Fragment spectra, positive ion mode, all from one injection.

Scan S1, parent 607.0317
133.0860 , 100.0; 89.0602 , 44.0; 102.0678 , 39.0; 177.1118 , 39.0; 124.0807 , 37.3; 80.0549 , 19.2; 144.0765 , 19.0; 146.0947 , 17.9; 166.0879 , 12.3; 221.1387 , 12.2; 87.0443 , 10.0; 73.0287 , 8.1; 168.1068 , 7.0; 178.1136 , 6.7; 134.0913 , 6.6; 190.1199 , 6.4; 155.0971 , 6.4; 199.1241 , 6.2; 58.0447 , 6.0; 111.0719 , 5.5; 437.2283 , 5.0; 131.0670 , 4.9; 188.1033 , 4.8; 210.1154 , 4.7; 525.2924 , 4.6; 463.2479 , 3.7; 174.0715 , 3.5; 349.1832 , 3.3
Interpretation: Fragments with one fitting formula: 89.0602 C4H9O2+, 87.0443 C4H7O2+, 73.0287 C3H5O2+. Retention 5.5 min.

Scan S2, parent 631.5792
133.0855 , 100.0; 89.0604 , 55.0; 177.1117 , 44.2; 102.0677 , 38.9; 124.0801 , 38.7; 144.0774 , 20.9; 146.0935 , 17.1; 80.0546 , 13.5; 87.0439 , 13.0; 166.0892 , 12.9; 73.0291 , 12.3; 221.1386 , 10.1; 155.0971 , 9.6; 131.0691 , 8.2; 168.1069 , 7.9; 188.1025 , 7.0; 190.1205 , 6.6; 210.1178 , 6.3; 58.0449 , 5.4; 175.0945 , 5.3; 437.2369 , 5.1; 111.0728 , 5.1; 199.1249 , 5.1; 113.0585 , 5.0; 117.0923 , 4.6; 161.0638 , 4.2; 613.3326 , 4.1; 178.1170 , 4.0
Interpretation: Fragments with one fitting formula: 89.0604 C4H9O2+, 87.0439 C4H7O2+, 73.0291 C3H5O2+. Retention 5.4 min.

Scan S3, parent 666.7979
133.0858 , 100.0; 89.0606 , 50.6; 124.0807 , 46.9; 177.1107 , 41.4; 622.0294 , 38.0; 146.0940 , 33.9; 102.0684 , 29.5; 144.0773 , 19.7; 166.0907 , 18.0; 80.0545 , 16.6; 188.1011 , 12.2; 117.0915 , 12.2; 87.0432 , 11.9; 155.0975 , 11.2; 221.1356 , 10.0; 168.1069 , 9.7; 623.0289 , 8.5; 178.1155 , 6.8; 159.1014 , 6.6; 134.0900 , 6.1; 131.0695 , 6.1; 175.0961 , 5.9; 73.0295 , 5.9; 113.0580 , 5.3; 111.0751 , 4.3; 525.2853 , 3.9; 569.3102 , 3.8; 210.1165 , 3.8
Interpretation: Fragments with one fitting formula: 117.0915 C6H13O2+, 89.0606 C4H9O2+, 87.0432 C4H7O2+, 73.0295 C3H5O2+. Retention 5.4 min.

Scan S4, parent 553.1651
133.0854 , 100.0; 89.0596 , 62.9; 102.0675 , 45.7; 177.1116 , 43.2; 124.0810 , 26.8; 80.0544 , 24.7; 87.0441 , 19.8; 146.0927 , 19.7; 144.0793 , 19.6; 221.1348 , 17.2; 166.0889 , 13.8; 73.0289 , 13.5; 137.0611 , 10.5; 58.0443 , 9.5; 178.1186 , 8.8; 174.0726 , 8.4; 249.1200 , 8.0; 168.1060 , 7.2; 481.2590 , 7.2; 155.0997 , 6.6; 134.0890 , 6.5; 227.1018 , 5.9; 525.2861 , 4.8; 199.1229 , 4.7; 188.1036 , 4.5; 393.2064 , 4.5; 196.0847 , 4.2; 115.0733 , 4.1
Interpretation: Fragments with one fitting formula: 89.0596 C4H9O2+, 87.0441 C4H7O2+, 73.0289 C3H5O2+. Retention 5.4 min.

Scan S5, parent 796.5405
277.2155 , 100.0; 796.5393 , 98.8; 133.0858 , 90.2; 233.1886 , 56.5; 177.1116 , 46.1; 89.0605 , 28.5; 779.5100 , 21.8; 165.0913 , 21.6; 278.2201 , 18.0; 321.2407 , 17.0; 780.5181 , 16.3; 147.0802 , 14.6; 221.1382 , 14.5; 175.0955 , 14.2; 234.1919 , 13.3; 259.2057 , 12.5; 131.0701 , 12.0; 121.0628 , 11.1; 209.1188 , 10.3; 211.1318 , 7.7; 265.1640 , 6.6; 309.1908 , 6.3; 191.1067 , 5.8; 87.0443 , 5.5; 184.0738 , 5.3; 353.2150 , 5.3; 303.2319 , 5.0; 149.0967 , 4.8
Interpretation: Likely formula C40H74O14 ([M+NH4]+, ion C40H78NO14+). Confidence 0.88. Retention 7.2 min.
Fragment ions: 796.5393 C40H78NO14+ precursor; 779.5100 C40H75O14+ (loss of NH3); 353.2150 C16H33O8+; 321.2407 C20H33O3+; 309.1908 C14H29O7+; 303.2319 C20H31O2+; 277.2155 C18H29O2+; 265.1640 C12H25O6+; 259.2057 C18H27O+; 233.1886 C16H25O+; 221.1382 C10H21O5+; 211.1318 C12H19O3+; 209.1188 C12H17O3+; 191.1067 C12H15O2+; 177.1116 C8H17O4+; 175.0955 C8H15O4+; 165.0913 C10H13O2+; 149.0967 C10H13O+; 147.0802 C10H11O+; 133.0858 C6H13O3+; 131.0701 C6H11O3+; 89.0605 C4H9O2+; 87.0443 C4H7O2+
Possible structures for C40H74O14 [M+NH4]+ (probability): Triton X-100.13, CC(C)(C)CC(C)(C)c1ccc(OCCOCCOCCOCCOCCOCCOCCOCCOCCOCCOCCOCCOCCO)cc1 46%; CCCCCCCCc1ccc(OCCOCCOCCOCCOCCOCCOCCOCCOCCOCCOCCOCCOCCO)cc1 13%; not listed 41%

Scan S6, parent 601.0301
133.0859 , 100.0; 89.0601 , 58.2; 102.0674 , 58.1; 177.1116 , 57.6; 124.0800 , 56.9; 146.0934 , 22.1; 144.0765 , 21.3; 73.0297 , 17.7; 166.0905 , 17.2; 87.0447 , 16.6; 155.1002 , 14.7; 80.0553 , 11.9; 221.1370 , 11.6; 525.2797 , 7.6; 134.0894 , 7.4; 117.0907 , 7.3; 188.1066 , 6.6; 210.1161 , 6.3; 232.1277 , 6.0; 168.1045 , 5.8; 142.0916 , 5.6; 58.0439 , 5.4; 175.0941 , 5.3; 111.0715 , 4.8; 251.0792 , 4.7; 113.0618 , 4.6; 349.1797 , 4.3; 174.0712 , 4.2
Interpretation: Fragments with one fitting formula: 89.0601 C4H9O2+, 87.0447 C4H7O2+. Retention 5.5 min.

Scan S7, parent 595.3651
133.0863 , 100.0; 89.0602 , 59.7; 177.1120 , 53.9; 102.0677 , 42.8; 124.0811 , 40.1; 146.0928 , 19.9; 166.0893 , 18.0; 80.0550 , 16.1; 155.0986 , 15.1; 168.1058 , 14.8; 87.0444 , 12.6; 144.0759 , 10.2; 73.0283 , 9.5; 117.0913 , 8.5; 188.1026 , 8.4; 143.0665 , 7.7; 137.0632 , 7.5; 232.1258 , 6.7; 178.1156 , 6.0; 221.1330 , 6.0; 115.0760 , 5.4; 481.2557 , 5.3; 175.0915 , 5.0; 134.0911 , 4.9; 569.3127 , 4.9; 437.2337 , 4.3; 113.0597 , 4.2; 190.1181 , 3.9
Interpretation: Fragments with one fitting formula: 144.0759 C5H10N3O2+, 115.0760 C6H11O2+, 89.0602 C4H9O2+, 87.0444 C4H7O2+, 73.0283 C3H5O2+. Retention 5.5 min.

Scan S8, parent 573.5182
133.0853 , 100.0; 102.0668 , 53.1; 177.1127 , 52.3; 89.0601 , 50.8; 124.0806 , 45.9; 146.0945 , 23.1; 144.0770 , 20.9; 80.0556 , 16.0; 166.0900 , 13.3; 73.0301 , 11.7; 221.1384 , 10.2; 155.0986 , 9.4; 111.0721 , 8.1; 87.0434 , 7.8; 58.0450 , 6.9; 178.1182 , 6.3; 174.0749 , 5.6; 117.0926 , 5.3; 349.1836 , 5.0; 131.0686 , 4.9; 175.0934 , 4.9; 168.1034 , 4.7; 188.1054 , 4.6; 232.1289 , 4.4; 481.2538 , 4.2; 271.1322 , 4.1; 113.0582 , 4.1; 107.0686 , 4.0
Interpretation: Fragments with one fitting formula: 89.0601 C4H9O2+, 87.0434 C4H7O2+. Retention 5.4 min.

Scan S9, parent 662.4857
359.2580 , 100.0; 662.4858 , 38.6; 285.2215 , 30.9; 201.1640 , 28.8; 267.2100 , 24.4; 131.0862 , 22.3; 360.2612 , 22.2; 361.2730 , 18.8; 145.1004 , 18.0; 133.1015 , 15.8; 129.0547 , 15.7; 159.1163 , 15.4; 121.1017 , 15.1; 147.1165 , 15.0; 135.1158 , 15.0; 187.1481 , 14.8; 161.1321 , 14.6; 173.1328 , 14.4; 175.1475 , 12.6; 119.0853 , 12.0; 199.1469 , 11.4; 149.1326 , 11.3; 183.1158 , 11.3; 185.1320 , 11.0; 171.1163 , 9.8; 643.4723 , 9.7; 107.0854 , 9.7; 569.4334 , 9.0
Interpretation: Fragments with one fitting formula: 173.1328 C13H17+, 161.1321 C12H17+, 159.1163 C12H15+, 149.1326 C11H17+, 147.1165 C11H15+, 133.1015 C10H13+, 131.0862 C10H11+, 121.1017 C9H13+, 119.0853 C9H11+, 107.0854 C8H11+. Tentative formulas, best first: C35H68NO10+ (score 0.27, explains 95%). Retention 10.0 min.

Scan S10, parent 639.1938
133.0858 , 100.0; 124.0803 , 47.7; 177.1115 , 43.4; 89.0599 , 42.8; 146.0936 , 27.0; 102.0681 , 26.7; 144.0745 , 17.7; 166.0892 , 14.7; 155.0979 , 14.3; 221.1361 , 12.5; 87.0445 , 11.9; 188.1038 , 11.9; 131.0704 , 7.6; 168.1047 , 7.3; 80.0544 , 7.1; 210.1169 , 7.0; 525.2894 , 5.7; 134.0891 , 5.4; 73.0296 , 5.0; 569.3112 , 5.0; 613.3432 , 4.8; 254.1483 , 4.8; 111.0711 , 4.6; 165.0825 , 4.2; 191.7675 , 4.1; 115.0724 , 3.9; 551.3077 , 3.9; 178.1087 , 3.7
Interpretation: Fragments with one fitting formula: 89.0599 C4H9O2+, 87.0445 C4H7O2+, 73.0296 C3H5O2+. Retention 5.4 min.

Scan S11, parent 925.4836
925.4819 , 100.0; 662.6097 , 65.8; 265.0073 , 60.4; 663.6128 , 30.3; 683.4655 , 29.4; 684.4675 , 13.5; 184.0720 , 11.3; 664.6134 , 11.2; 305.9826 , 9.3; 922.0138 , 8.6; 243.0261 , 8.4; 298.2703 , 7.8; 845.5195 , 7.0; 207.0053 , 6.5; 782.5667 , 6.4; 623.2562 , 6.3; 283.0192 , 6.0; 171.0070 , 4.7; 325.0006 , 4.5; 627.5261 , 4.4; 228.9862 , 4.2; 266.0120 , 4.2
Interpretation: Ion formula probably C49H75NaO13P+. This ion alone may not settle the call. Retention 9.8 min.

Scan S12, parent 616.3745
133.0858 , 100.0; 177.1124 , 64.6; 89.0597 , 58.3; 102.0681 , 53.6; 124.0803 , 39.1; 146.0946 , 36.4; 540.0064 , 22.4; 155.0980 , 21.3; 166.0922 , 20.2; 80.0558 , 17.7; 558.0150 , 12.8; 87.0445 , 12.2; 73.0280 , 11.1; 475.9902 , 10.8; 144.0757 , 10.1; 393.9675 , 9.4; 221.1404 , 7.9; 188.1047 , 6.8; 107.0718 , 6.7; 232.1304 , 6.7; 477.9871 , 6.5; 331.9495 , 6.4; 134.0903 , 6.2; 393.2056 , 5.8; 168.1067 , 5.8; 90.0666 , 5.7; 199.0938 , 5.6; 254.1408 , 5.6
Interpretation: Fragments with one fitting formula: 144.0757 C5H10N3O2+, 89.0597 C4H9O2+, 87.0445 C4H7O2+, 73.0280 C3H5O2+. Retention 5.5 min.

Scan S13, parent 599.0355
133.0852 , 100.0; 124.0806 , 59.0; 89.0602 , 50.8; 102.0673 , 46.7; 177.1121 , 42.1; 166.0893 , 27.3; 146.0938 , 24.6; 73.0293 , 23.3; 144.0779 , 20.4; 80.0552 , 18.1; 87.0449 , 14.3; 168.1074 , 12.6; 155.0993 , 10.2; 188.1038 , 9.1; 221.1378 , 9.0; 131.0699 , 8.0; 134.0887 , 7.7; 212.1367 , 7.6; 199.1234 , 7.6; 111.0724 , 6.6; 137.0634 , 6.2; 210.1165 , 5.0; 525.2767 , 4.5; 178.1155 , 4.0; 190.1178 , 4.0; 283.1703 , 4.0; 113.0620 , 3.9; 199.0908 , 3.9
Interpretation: Fragments with one fitting formula: 89.0602 C4H9O2+, 87.0449 C4H7O2+, 73.0293 C3H5O2+. Retention 5.5 min.

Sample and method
Source given for the study: food metagenome
Instrument: maXis
Method: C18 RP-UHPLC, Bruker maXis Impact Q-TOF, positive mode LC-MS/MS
Material: food and beverage
Extract: ethanol
Study: Global Foodomics dataset 3500
Tags: food
MassIVE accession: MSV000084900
